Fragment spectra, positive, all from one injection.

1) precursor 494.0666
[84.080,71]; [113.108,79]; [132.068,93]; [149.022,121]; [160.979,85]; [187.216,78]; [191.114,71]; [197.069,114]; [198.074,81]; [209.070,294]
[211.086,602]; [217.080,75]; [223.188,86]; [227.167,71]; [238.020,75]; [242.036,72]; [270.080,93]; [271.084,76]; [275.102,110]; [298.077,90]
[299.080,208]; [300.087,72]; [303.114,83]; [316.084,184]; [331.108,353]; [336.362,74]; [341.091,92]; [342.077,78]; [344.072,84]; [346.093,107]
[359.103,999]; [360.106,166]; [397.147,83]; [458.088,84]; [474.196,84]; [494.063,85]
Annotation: Fragments with one fitting formula: 113.108 C6H13N2+, 84.080 C5H10N+. Observed at 4.6 min.

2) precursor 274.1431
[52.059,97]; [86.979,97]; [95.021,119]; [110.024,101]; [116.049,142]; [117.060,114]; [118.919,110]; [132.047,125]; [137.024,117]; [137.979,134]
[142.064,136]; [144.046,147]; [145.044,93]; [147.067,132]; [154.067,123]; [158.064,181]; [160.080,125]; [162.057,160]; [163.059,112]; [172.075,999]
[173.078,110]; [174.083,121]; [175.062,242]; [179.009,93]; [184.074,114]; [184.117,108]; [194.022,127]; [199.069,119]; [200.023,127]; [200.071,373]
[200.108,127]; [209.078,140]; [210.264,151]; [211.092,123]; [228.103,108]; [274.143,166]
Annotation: Likely formula C16H19NO3 ([M+H]+, ion C16H20NO3+). Observed at 4.6 min.
Annotated peaks: 274.143 precursor; 228.103 C14H14NO2+ loss of C2H6O; 200.108 C13H14NO+ loss of C3H6O2; 200.071 C12H10NO2+ loss of C4H10O; 172.075 C11H10NO+ loss of C5H10O2; 154.067 C11H8N+ loss of C5H12O3; 142.064 C10H8N+ loss of C6H12O3; 137.024 C7H5O3+ loss of C9H15N; 116.049 C8H6N+ loss of C8H14O3; 110.024 C5H4NO2+ loss of C11H16O

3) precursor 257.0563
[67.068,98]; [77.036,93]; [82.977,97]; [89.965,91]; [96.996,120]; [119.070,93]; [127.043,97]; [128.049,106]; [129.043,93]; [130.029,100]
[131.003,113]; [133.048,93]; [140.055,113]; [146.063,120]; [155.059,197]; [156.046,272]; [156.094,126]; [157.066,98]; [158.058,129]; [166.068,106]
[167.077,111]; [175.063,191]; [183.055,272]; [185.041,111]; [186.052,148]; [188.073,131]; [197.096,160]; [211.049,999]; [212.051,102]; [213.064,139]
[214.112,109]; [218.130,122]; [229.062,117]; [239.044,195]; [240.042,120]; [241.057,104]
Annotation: Best ion formula, uncertain: C13H9N2O4+. Observed at 4.9 min.

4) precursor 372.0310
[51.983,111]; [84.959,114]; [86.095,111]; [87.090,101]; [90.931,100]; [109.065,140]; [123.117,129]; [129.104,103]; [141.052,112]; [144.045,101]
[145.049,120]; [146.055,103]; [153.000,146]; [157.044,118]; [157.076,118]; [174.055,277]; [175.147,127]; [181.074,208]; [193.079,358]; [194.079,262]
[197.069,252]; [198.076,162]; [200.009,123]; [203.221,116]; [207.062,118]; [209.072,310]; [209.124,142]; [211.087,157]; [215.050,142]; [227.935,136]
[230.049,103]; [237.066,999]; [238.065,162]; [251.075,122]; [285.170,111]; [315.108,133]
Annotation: Fragments with one fitting formula: 123.117 C9H15+. Candidate ion formulas, none certain: C15H15ClNO6S+ (83% of fragment height). Observed at 5.2 min.

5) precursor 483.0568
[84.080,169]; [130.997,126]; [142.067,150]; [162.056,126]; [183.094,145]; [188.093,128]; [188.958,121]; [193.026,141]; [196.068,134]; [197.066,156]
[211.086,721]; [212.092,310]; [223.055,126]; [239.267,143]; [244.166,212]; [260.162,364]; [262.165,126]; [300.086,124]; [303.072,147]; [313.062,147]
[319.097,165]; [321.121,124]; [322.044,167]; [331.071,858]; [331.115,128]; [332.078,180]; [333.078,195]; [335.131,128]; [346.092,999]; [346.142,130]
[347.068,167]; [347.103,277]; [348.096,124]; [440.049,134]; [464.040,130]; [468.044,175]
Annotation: Losses from the precursor: HNCO to 440.049. Fragments with one fitting formula: 84.080 C5H10N+. Observed at 5.6 min.

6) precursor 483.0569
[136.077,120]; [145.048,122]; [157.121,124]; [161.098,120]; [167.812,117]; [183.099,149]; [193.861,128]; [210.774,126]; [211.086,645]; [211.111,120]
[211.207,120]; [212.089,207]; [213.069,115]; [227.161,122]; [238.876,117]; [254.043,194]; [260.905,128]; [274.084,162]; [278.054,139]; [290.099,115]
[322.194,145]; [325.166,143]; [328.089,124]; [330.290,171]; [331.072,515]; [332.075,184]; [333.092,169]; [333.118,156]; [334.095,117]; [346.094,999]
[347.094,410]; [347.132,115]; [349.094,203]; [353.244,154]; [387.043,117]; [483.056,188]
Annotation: Candidate ion formulas, none certain: C15H21N2O12P2+ (76% of fragment height). Observed at 6.0 min.

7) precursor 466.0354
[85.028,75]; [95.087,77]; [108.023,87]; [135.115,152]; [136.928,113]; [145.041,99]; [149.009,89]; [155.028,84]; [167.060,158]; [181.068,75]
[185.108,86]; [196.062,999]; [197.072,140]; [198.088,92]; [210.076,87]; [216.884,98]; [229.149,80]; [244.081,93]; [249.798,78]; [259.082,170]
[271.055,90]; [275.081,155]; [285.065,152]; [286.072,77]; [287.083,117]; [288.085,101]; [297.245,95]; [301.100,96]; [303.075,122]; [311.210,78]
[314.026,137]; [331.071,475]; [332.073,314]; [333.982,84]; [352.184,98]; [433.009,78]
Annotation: Fragments with one fitting formula: 95.087 C7H11+, 85.028 C4H5O2+. Observed at 6.1 min.

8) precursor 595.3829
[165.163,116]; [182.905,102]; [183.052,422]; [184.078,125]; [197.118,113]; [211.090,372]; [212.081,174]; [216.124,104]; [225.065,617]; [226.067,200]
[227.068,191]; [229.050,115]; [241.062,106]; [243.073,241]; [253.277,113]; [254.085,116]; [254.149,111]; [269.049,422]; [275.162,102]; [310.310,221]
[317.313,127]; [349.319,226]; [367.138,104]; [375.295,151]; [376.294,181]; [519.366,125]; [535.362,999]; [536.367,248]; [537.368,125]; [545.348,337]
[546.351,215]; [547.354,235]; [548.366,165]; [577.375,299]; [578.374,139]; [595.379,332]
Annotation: Losses from the precursor: H2O to 577.375, C2H4O2 to 535.362. Observed at 8.8 min.

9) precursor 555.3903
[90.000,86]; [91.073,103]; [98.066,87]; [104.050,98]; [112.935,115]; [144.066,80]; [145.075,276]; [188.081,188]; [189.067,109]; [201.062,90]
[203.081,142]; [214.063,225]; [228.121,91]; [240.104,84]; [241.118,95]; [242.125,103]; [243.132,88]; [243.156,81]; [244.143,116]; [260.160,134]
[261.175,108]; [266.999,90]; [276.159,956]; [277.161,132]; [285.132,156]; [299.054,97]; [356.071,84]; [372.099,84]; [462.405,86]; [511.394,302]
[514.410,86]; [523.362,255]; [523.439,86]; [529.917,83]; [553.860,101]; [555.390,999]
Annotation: Losses from the precursor: CH4O to 523.362. Fragments with one fitting formula: 144.066 C6H10NO3+, 104.050 C7H6N+. Observed at 8.8 min.

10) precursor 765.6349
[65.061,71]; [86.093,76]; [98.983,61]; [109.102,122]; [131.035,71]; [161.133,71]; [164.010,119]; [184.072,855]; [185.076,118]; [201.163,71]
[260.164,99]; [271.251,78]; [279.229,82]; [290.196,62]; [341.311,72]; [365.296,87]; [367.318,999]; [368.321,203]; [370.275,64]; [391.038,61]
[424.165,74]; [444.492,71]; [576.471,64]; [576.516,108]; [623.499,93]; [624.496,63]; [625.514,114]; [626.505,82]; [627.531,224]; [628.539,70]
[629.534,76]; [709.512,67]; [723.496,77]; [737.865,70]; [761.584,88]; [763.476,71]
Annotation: Fragments with one fitting formula: 161.133 C12H17+, 109.102 C8H13+. Observed at 9.7 min.

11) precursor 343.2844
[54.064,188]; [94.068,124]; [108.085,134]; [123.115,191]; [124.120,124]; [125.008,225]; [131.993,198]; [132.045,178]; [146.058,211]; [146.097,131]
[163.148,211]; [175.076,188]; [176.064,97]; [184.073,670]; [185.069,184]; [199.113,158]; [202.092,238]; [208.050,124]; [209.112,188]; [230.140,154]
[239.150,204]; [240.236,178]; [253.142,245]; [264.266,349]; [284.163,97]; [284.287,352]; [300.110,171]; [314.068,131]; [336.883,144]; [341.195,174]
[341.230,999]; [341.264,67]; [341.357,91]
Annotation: Fragments with one fitting formula: 146.097 C10H12N+. Observed at 9.8 min.

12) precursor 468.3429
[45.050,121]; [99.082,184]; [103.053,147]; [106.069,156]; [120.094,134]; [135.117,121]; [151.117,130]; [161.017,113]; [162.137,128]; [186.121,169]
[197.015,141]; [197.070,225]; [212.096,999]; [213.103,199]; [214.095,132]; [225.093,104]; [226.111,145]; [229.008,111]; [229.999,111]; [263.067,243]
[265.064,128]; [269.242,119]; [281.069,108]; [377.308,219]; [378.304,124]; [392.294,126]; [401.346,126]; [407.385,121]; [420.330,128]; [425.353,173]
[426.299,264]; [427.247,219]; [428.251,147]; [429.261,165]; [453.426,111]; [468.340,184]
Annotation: Composition C28H47NNaO3+; not identified further. Another ion of the same compound would help confirm this. Much of the strong signal is not assigned to this ion. Observed at 9.9 min.

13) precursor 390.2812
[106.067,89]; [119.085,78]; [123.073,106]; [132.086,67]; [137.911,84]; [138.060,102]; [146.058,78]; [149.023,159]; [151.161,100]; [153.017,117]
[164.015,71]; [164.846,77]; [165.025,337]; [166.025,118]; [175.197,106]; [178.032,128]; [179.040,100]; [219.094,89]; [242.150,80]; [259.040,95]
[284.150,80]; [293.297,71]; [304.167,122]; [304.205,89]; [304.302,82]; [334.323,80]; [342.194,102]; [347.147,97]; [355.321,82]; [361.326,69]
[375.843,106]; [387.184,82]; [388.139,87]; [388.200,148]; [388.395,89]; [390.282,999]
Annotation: Fragments with one fitting formula: 119.085 C9H11+. Observed at 10.5 min.

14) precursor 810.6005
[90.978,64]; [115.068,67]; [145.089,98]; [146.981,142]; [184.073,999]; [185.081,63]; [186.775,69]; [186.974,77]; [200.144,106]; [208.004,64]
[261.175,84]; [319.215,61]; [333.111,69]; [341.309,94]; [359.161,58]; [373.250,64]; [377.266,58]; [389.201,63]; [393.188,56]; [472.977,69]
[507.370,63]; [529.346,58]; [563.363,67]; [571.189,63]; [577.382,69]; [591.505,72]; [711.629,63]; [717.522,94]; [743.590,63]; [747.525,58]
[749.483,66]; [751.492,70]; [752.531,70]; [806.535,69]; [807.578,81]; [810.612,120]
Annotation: Likely formula C46H84NO8P ([M+H]+, ion C46H85NO8P+). Likely class: Glycerophospholipids. Observed at 12.5 min.
Annotated peaks: 743.590 C43H84O7P+ loss of C3HNO; 717.522 C43H74O6P+ loss of C3H11NO2; 577.382 C30H58O8P+; 377.266 C23H37O4+; 359.161 C17H28O6P+; 200.144 C14H18N+; 185.081 C9H13O4+; 184.073 C5H15NO4P+

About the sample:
Source given for the study: Homo sapiens
Acquired on: maXis
Preparation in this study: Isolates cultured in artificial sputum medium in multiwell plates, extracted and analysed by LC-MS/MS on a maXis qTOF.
Medium: artificial sputum medium
Material: culture
Project: CF Strains ASM Media
